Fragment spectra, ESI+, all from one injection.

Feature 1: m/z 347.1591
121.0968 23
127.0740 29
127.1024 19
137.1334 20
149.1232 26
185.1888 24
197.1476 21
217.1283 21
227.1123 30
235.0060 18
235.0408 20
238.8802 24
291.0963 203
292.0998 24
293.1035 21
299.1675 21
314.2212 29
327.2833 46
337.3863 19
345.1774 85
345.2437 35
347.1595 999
Tentative composition C14H29NaO6P+. A better scan would help confirm this. RT = 267 s

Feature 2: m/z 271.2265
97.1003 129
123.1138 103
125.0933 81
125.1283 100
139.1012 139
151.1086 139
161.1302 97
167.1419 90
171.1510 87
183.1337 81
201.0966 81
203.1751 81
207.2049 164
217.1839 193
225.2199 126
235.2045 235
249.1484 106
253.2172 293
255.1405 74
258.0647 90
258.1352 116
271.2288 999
Tentative composition C16H31O3+. RT = 267 s

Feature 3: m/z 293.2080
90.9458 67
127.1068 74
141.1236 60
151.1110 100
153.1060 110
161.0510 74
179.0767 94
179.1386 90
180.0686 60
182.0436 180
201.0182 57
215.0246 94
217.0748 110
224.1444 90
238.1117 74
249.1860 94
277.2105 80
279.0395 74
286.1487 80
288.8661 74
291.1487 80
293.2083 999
Tentative composition C18H29O3+. A better scan would help confirm this. RT = 268 s

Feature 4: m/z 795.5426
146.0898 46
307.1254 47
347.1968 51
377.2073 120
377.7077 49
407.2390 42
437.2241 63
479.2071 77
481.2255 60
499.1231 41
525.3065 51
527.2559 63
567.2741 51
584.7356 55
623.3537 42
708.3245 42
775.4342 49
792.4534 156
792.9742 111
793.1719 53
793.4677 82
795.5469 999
Composition C39H80NaO14+; not identified further. Another ion of the same compound would help confirm this. RT = 268 s

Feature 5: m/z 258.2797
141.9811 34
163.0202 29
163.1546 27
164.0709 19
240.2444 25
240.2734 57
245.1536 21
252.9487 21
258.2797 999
Tentative composition C16H36NO+. A better scan would help confirm this. RT = 271 s

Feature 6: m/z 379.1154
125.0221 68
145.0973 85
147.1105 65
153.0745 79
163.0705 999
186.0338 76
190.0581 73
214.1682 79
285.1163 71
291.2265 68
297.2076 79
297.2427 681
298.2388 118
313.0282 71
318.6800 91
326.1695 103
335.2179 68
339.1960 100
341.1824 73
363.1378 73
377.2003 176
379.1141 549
Tentative composition C20H20NaO6+. RT = 271 s

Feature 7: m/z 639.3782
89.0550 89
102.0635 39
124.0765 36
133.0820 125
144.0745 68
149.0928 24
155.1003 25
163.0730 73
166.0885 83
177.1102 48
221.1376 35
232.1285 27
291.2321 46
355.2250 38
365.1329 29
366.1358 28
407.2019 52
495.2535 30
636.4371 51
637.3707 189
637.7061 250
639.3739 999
Fragments with one fitting formula: 144.0745 C5H10N3O2+, 124.0765 C7H10NO+. RT = 273 s

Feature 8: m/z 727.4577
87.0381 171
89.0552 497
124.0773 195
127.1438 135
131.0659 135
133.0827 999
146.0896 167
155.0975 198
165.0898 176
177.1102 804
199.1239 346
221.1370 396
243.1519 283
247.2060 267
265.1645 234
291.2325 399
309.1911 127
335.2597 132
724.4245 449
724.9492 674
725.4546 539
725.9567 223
Tentative composition C37H68NaO12+. This spectrum alone may not be enough to confirm it. RT = 276 s

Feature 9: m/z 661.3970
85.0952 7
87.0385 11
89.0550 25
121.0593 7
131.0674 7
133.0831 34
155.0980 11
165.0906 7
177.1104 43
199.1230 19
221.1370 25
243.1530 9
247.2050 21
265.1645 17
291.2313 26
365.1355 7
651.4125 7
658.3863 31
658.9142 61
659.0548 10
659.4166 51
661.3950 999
Tentative composition C30H61O15+. RT = 279 s

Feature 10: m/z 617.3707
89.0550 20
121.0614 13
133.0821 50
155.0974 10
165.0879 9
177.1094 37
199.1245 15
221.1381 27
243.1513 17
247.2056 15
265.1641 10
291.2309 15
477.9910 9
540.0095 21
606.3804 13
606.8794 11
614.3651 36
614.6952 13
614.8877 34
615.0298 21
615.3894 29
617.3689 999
Tentative composition C28H57O14+. A better scan would help confirm this. RT = 280 s

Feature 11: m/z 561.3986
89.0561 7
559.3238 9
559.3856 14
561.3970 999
Tentative composition C30H57O9+. RT = 283 s

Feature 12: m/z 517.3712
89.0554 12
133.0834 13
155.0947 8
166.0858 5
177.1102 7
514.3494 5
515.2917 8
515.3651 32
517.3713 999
Tentative composition C26H54NaO8+. A better scan would help confirm this. RT = 284 s

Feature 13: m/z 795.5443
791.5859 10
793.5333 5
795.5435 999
Tentative composition C39H80NaO14+. Another ion of the same compound would help confirm this. RT = 288 s

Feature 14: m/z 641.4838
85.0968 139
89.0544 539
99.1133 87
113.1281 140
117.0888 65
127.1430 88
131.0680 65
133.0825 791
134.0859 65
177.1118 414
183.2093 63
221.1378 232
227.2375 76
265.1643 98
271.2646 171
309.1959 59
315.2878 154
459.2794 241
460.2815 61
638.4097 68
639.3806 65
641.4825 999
Tentative composition C33H69O11+. A better scan would help confirm this. RT = 292 s

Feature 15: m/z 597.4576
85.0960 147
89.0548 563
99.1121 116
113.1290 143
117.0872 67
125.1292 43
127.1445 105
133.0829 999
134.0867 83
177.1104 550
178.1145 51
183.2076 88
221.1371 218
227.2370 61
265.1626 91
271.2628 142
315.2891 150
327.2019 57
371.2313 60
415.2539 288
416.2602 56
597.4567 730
Likely formula C31H64O10 ([M+H]+, ion C31H65O10+). RT = 293 s

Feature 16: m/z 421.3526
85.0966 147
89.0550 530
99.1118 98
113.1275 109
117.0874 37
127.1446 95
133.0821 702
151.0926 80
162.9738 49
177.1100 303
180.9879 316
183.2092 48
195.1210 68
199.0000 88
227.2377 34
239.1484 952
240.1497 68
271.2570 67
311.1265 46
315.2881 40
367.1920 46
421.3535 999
Composition C23H49O6+; not identified further. A better scan would help confirm this. RT = 295 s

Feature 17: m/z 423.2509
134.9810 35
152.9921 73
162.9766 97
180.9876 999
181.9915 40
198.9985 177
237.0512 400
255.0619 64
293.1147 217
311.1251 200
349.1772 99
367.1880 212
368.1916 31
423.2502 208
Likely dibutyl 2-dibutoxyphosphorylbutanedioate, CCCCOC(=O)CC(C(=O)OCCCC)P(=O)(OCCCC)OCCCC (C20H39O7P, [M+H]+). Confidence 0.76. RT = 297 s.
Peak assignments: 162.9766 C4H4O5P+ | 180.9876 C4H6O6P+ | 198.9985 C4H8O7P+ | 237.0512 C8H14O6P+ (C12H26O lost) | 255.0619 C8H16O7P+ (C12H24 lost) | 293.1147 C12H22O6P+ (C8H18O lost) | 311.1251 C12H24O7P+ (C8H16 lost) | 349.1772 C16H30O6P+ (C4H10O lost) | 367.1880 C16H32O7P+ (C4H8 lost) | 423.2502 C20H40O7P+ precursor
Ranked candidates for C20H39O7P [M+H]+: 0.76 dibutyl 2-dibutoxyphosphorylbutanedioate, CCCCOC(=O)CC(C(=O)OCCCC)P(=O)(OCCCC)OCCCC | 0.24 something else

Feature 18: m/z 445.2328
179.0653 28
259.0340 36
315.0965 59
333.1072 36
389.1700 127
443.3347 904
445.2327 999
Tentative composition C20H39NaO7P+. RT = 297 s

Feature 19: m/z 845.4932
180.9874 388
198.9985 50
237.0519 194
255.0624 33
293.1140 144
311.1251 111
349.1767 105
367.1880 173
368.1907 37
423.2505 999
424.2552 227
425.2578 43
Tentative composition C40H79O14P2+. Confidence 0.66. RT = 297 s.
Peak assignments: 180.9874 C4H6O6P+ | 198.9985 C4H8O7P+

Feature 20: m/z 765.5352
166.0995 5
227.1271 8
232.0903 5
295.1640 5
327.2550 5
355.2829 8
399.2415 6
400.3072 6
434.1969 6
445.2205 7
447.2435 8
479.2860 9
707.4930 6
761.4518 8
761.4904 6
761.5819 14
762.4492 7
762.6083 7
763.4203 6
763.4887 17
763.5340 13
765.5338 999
Tentative composition C42H79NaO8P+. Another ion of the same compound would help confirm this. RT = 299 s

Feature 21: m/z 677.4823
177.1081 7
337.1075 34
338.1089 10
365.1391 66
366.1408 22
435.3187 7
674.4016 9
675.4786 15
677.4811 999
Likely formula C34H70O11 ([M+Na]+, ion C34H70NaO11+). Class: Organooxygen compounds. Another ion of the same compound would help confirm this. Confidence 0.88. RT = 300 s

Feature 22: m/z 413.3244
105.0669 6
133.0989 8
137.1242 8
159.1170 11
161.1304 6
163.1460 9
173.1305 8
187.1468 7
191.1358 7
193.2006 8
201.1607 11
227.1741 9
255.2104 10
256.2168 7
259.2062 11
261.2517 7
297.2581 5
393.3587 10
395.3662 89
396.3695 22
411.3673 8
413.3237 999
Tentative composition C22H46NaO5+. Another ion of the same compound would help confirm this. RT = 302 s

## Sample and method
Species: Homo sapiens
MS platform: maXis
Material: skin
Clinical group: healthy
Data set: DrugMetabolism
Keywords: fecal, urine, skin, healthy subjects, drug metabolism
